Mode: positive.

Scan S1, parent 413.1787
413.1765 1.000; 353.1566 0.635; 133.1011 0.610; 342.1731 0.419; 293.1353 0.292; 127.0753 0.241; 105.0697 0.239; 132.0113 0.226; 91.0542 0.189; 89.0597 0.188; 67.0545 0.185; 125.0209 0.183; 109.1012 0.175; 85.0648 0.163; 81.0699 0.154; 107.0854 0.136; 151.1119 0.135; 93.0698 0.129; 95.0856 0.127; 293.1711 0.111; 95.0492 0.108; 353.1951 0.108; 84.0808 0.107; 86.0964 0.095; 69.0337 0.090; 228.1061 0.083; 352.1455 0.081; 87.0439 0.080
Neutral losses: C2H4O2 to 353.1566. Small ions: 151.1119 C10H15O+, 109.1012 C8H13+, 107.0854 C8H11+, 105.0697 C8H9+, 95.0856 C7H11+, 93.0698 C7H9+, 91.0542 C7H7+, 89.0597 C4H9O2+, 87.0439 C4H7O2+, 86.0964 C5H12N+, 84.0808 C5H10N+, 81.0699 C6H9+, 69.0337 C4H5O+, 67.0545 C5H7+. No formula scored well. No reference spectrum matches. Elutes at 4.3 min.

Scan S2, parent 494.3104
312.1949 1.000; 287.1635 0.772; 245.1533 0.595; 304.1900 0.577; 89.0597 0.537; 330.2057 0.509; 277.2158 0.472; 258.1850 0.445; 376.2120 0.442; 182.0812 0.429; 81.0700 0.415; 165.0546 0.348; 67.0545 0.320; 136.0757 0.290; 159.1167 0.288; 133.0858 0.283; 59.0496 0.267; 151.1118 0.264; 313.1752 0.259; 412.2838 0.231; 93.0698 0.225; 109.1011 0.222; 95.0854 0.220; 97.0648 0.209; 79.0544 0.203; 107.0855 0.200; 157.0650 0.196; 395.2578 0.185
C27H44NO7+; most likely C27H43NO7 as [M+H]+. No structure assigned. Elutes at 4.3 min.
Fragment ions: 59.0496 = C3H7O+ | 67.0545 = C5H7+ | 79.0544 = C6H7+ | 81.0700 = C6H9+ | 93.0698 = C7H9+ | 95.0854 = C7H11+ | 97.0648 = C6H9O+ | 107.0855 = C8H11+ | 109.1011 = C8H13+ | 136.0757 = C8H10NO+ | 151.1118 = C10H15O+ | 157.0650 = C11H9O+ | 159.1167 = C12H15+ | 165.0546 = C9H9O3+ | 182.0812 = C9H12NO3+ | 245.1533 = C16H21O2+ | 258.1850 = C17H24NO+ | 277.2158 = C18H29O2+ | 287.1635 = C18H23O3+ | 304.1900 = C18H26NO3+ | 312.1949 = C17H28O5+• | 330.2057 = C20H28NO3+ | 376.2120 = C21H30NO5+ | 395.2578 = C26H35O3+ loss of CH9NO4 | 412.2838 = C26H38NO3+ loss of CH6O4

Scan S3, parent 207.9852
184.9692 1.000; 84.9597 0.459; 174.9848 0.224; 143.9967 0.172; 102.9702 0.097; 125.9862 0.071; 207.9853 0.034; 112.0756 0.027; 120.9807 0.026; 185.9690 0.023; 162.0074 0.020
Likely inorganic or metal-containing ion. Elutes at 4.3 min.

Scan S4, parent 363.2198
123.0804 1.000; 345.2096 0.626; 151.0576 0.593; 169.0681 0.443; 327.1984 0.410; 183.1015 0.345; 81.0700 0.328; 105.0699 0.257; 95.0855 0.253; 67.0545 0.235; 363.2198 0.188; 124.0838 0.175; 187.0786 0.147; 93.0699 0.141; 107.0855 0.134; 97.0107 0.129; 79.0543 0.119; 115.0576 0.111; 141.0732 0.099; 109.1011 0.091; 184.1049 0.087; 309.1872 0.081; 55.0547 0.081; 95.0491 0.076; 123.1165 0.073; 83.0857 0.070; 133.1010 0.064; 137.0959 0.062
C17H32NO7+; most likely C17H28O7 as [M+NH4]+. No structure assigned. The selected precursor is its M+1 isotope peak. Elutes at 4.3 min.

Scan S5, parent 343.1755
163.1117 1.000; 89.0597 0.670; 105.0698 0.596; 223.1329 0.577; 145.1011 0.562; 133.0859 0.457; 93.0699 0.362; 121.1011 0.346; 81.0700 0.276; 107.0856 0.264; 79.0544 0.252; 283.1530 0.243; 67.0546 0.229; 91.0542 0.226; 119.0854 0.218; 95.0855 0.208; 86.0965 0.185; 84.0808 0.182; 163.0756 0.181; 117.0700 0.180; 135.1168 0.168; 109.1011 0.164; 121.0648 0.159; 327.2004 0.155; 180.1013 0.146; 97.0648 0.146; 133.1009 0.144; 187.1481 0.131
Neutral losses: C6H12O6 to 163.1117. Small ions: 145.1011 C11H13+, 135.1168 C10H15+, 121.1011 C9H13+, 119.0854 C9H11+, 117.0700 C9H9+, 109.1011 C8H13+, 107.0856 C8H11+, 105.0698 C8H9+, 95.0855 C7H11+, 93.0699 C7H9+, 91.0542 C7H7+, 89.0597 C4H9O2+, 86.0965 C5H12N+, 84.0808 C5H10N+, 81.0700 C6H9+, 79.0544 C6H7+, 67.0546 C5H7+. No formula scored well. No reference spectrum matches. Elutes at 4.3 min.

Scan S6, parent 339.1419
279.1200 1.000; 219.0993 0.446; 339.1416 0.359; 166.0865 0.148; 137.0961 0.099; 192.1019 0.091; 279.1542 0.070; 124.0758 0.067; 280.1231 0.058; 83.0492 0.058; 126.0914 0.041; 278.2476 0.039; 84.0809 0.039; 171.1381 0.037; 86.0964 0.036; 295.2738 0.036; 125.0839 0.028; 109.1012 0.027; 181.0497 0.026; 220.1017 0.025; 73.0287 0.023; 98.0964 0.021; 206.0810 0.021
C15H24NaO7+; most likely C15H24O7 as [M+Na]+. No structure assigned. Elutes at 4.3 min.
Candidates for C15H24O7 [M+Na]+, with the chance of each: 9% CC(=O)OC(C)C1OC(OC(C)=O)C(C)C(OC(C)=O)C1C | 6% CC(=O)OC(C)C1OC(OC(C)=O)C(OC(C)=O)C(C)C1C | 5% CC(=O)OC1OC(C(C)C)C(C)C(OC(C)=O)C1OC(C)=O | 80% something else
Fragment ions: 83.0492 = C5H7O+ | 137.0961 = C9H13O+ | 219.0993 = C11H16NaO3+ | 279.1200 = C13H20NaO5+ loss of C2H4O2 | 339.1416 = precursor

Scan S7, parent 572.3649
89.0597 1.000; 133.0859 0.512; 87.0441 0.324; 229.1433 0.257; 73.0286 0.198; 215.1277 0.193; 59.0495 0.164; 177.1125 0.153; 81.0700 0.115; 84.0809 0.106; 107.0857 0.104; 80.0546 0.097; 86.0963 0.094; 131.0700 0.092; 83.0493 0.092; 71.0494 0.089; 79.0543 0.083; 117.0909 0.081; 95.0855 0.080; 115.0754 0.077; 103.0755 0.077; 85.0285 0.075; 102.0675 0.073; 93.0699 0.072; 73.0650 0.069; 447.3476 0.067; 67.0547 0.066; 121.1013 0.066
Tentatively O=C(CCCCCCCCC(=O)OCCOCCOCCOCCO)OCCOCCOCCOCCO (C26H50O12, [M+NH4]+). A better scan would help confirm this. Elutes at 4.4 min.
Candidates for C26H50O12 [M+NH4]+, with the chance of each: 56% O=C(CCCCCCCCC(=O)OCCOCCOCCOCCO)OCCOCCOCCOCCO | 44% something else
Fragment ions: 59.0495 = C3H7O+ | 67.0547 = C5H7+ | 71.0494 = C4H7O+ | 73.0286 = C3H5O2+ | 73.0650 = C4H9O+ | 79.0543 = C6H7+ | 81.0700 = C6H9+ | 83.0493 = C5H7O+ | 85.0285 = C4H5O2+ | 87.0441 = C4H7O2+ | 89.0597 = C4H9O2+ | 93.0699 = C7H9+ | 95.0855 = C7H11+ | 103.0755 = C5H11O2+ | 107.0857 = C8H11+ | 115.0754 = C6H11O2+ | 117.0909 = C6H13O2+ | 121.1013 = C9H13+ | 131.0700 = C6H11O3+ | 177.1125 = C8H17O4+ | 215.1277 = C11H19O4+ | 229.1433 = C12H21O4+

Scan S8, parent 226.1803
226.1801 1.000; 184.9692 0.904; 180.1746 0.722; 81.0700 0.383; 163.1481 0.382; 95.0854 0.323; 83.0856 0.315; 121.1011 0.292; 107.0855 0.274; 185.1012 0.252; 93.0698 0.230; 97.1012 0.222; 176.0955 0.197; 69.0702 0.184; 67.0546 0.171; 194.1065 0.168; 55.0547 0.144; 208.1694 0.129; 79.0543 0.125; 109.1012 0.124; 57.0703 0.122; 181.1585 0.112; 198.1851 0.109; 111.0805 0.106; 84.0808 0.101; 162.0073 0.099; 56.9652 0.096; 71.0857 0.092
Composition C13H24NO2+; not identified further. Elutes at 4.4 min.
Fragment ions: 55.0547 = C4H7+ | 57.0703 = C4H9+ | 67.0546 = C5H7+ | 69.0702 = C5H9+ | 71.0857 = C5H11+ | 79.0543 = C6H7+ | 81.0700 = C6H9+ | 83.0856 = C6H11+ | 84.0808 = C5H10N+ | 93.0698 = C7H9+ | 95.0854 = C7H11+ | 97.1012 = C7H13+ | 107.0855 = C8H11+ | 109.1012 = C8H13+ | 111.0805 = C7H11O+ | 121.1011 = C9H13+ | 163.1481 = C12H19+ loss of CH5NO2 | 180.1746 = C12H22N+ loss of CH2O2 | 181.1585 = C12H21O+ loss of CH3NO | 198.1851 = C12H24NO+ loss of CO | 208.1694 = C13H22NO+ loss of H2O | 226.1801 = precursor

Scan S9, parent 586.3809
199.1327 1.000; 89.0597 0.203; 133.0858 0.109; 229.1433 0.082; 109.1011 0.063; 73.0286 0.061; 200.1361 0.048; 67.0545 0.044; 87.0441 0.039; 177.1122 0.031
C27H56NO12+; most likely C27H52O12 as [M+NH4]+. No structure assigned. Elutes at 4.4 min.
Fragment ions: 67.0545 = C5H7+ | 73.0286 = C3H5O2+ | 89.0597 = C4H9O2+ | 109.1011 = C8H13+ | 199.1327 = C11H19O3+ | 229.1433 = C12H21O4+

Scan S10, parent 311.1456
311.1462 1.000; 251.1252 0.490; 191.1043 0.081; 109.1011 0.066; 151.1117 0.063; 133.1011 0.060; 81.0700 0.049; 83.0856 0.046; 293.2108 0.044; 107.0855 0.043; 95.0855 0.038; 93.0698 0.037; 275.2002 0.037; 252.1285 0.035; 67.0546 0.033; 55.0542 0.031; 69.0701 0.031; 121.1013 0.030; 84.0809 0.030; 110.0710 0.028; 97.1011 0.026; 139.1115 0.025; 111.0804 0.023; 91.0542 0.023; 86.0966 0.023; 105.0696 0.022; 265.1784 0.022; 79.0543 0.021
Ion formula probably C14H24NaO6+. Elutes at 4.4 min.
Fragment ions: 55.0542 = C4H7+ | 67.0546 = C5H7+ | 69.0701 = C5H9+ | 79.0543 = C6H7+ | 81.0700 = C6H9+ | 83.0856 = C6H11+ | 91.0542 = C7H7+ | 93.0698 = C7H9+ | 95.0855 = C7H11+ | 97.1011 = C7H13+ | 105.0696 = C8H9+ | 107.0855 = C8H11+ | 109.1011 = C8H13+ | 111.0804 = C7H11O+ | 121.1013 = C9H13+ | 139.1115 = C9H15O+ | 151.1117 = C10H15O+ | 191.1043 = C10H16NaO2+ | 251.1252 = C12H20NaO4+ loss of C2H4O2 | 311.1462 = precursor

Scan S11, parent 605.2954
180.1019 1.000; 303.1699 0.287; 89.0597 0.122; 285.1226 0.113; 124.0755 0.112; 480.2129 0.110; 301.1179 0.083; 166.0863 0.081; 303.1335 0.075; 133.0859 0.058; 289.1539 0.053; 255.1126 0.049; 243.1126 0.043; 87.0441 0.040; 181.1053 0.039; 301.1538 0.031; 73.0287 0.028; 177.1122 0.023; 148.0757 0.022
C33H41N4O7+; most likely C33H40N4O7 as [M+H]+. No structure assigned. Elutes at 4.4 min.
Fragment ions: 87.0441 = C4H7O2+ | 124.0755 = C7H10NO+ | 166.0863 = C9H12NO2+ | 180.1019 = C10H14NO2+ | 243.1126 = C14H15N2O2+ | 255.1126 = C15H15N2O2+ | 285.1226 = C16H17N2O3+ | 289.1539 = C16H21N2O3+ | 301.1179 = C16H17N2O4+ | 303.1335 = C16H19N2O4+ | 303.1699 = C17H23N2O3+ | 480.2129 = C26H30N3O6+

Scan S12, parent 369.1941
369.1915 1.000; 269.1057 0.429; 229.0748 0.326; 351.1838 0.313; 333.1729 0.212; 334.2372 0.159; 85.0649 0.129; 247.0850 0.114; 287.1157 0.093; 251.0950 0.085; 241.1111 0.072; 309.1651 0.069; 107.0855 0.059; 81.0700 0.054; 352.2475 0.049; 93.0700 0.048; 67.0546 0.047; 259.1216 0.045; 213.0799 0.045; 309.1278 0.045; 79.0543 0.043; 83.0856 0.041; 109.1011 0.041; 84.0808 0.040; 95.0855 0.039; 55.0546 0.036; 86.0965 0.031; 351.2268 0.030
Neutral losses: H2O to 351.1838, 2 H2O to 333.1729. Small ions: 109.1011 C8H13+, 107.0855 C8H11+, 95.0855 C7H11+, 93.0700 C7H9+, 86.0965 C5H12N+, 84.0808 C5H10N+, 83.0856 C6H11+, 81.0700 C6H9+, 79.0543 C6H7+, 67.0546 C5H7+, 55.0546 C4H7+. Formula candidates: C17H29N4O3S+ (86% of fragment height). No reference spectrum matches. Elutes at 4.4 min.

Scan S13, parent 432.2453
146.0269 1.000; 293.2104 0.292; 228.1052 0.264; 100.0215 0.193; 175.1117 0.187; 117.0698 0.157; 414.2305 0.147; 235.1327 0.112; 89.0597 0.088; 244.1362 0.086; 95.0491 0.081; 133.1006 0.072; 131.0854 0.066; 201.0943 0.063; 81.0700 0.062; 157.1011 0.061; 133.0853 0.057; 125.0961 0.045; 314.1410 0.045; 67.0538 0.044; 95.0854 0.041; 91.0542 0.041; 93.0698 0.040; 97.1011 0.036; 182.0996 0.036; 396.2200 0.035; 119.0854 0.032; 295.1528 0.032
Small ions: 157.1011 C12H13+, 131.0854 C10H11+, 117.0698 C9H9+, 89.0597 C4H9O2+, 81.0700 C6H9+. No formula scored well. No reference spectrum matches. Elutes at 4.4 min.

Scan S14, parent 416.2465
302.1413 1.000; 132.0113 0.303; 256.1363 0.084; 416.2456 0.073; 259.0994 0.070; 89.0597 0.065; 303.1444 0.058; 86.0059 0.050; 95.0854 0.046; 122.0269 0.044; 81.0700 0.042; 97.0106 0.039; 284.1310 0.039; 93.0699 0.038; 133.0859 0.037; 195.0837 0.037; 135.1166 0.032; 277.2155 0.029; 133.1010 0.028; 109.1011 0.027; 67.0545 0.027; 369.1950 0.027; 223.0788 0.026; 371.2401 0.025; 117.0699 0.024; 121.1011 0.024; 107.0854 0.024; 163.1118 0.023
Ion formula probably C21H38NO5S+. A better scan would help confirm this. Elutes at 4.4 min.
Fragment ions: 81.0700 = C6H9+ | 86.0059 = C3H4NS+ | 95.0854 = C7H11+ | 122.0269 = C3H8NO2S+ | 132.0113 = C4H6NO2S+ | 256.1363 = C13H22NO2S+ | 259.0994 = C12H19O4S+ | 302.1413 = C14H24NO4S+ | 416.2456 = precursor

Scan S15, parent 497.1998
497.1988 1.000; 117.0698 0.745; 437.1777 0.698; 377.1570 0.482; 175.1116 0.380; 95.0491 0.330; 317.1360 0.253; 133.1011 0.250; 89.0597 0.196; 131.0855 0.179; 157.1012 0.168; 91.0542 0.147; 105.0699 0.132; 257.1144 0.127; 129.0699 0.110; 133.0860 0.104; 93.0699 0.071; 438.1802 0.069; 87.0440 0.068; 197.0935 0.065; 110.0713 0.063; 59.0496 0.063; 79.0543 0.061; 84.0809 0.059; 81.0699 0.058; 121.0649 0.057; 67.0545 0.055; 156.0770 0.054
C22H34NaO11+; most likely C22H34O11 as [M+Na]+. No structure assigned. Elutes at 4.5 min.
Fragment ions: 59.0496 = C3H7O+ | 67.0545 = C5H7+ | 79.0543 = C6H7+ | 81.0699 = C6H9+ | 87.0440 = C4H7O2+ | 89.0597 = C4H9O2+ | 91.0542 = C7H7+ | 93.0699 = C7H9+ | 95.0491 = C6H7O+ | 105.0699 = C8H9+ | 117.0698 = C9H9+ | 121.0649 = C8H9O+ | 129.0699 = C10H9+ | 131.0855 = C10H11+ | 157.1012 = C12H13+ | 175.1116 = C12H15O+ | 197.0935 = C12H14NaO+ | 257.1144 = C14H18NaO3+ | 317.1360 = C16H22NaO5+ | 437.1777 = C20H30NaO9+ loss of C2H4O2 | 497.1988 = precursor

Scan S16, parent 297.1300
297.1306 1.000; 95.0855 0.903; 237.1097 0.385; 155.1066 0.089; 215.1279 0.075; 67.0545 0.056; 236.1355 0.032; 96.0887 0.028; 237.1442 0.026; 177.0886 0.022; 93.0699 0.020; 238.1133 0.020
C13H22NaO6+; most likely C13H22O6 as [M+Na]+. No structure assigned. Elutes at 4.5 min.
Candidates for C13H22O6 [M+Na]+, with the chance of each: 5% (3,5-diacetyloxy-2,4-dimethylpentyl) acetate, CC(=O)OCC(C)C(OC(C)=O)C(C)COC(C)=O | 5% 2,2-bis(acetyloxymethyl)pentyl acetate, CCCC(COC(C)=O)(COC(C)=O)COC(C)=O | 4% 4,7-diacetyloxyheptyl acetate, CC(=O)OCCCC(CCCOC(C)=O)OC(C)=O | 86% something else
Fragment ions: 67.0545 = C5H7+ | 95.0855 = C7H11+ | 155.1066 = C9H15O2+ | 215.1279 = C11H19O4+ loss of C2H3NaO2 | 237.1097 = C11H18NaO4+ loss of C2H4O2 | 297.1306 = precursor

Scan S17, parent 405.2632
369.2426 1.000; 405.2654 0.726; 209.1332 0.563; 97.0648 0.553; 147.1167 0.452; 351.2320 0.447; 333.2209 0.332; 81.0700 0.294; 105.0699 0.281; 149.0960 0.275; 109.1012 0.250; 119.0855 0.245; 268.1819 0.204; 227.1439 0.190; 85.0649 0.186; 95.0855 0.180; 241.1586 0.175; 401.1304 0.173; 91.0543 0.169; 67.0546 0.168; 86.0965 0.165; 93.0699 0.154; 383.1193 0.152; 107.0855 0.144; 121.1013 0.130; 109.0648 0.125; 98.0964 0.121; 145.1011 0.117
Neutral losses: 2 H2O to 369.2426, 3 H2O to 351.2320. Small ions: 147.1167 C11H15+, 145.1011 C11H13+, 121.1013 C9H13+, 119.0855 C9H11+, 109.1012 C8H13+, 107.0855 C8H11+, 105.0699 C8H9+, 98.0964 C6H12N+, 95.0855 C7H11+, 93.0699 C7H9+, 91.0543 C7H7+, 86.0965 C5H12N+, 81.0700 C6H9+, 67.0546 C5H7+. No formula scored well. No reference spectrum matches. Elutes at 4.5 min.

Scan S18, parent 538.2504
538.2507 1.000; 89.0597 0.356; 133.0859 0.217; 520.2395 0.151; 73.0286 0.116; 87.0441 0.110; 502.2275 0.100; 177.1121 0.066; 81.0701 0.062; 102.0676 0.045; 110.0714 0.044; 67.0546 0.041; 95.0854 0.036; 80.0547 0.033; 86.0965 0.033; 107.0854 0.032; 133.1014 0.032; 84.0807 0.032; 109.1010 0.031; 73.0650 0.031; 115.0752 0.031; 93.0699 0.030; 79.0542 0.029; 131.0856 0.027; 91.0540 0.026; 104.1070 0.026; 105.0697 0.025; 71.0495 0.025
Neutral losses: H2O to 520.2395. Formula candidates: C23H40NO13+ (92% of fragment height). The first would be C23H39NO13 as [M+H]+. If C23H40NO13+: peaks explained: 520.2395 C23H38NO12+, 502.2275 C23H36NO11+, 177.1121 C8H17O4+, 131.0856 C10H11+, 115.0752 C6H11O2+, 109.1010 C8H13+, 107.0854 C8H11+, 105.0697 C8H9+, 104.1070 C5H14NO+, 95.0854 C7H11+, 93.0699 C7H9+, 91.0540 C7H7+, 89.0597 C4H9O2+, 87.0441 C4H7O2+, 86.0965 C5H12N+, 84.0807 C5H10N+, 81.0701 C6H9+, 79.0542 C6H7+, 73.0650 C4H9O+, 73.0286 C3H5O2+, 71.0495 C4H7O+, 67.0546 C5H7+. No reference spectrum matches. Elutes at 4.5 min.

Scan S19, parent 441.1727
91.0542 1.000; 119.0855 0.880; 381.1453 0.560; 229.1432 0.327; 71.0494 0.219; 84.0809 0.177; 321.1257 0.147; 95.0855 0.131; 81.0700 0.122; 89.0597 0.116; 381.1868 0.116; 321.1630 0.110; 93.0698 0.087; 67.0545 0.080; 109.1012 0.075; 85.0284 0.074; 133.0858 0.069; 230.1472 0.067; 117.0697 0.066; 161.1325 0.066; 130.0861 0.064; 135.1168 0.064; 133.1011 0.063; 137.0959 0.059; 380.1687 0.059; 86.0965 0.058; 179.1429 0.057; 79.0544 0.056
Small ions: 161.1325 C12H17+, 135.1168 C10H15+, 119.0855 C9H11+, 117.0697 C9H9+, 109.1012 C8H13+, 95.0855 C7H11+, 93.0698 C7H9+, 91.0542 C7H7+, 89.0597 C4H9O2+, 86.0965 C5H12N+, 85.0284 C4H5O2+, 84.0809 C5H10N+, 81.0700 C6H9+, 79.0544 C6H7+, 71.0494 C4H7O+, 67.0545 C5H7+. No formula scored well. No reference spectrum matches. Elutes at 4.5 min.

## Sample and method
Organism: Homo sapiens
Instrument: Q Exactive
Study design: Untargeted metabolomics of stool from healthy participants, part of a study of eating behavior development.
Extract: ethanol-water (9:1)
Clinical group: healthy
Method: C18 RP-UHPLC, Q Exactive, positive mode
Material: stool
Project: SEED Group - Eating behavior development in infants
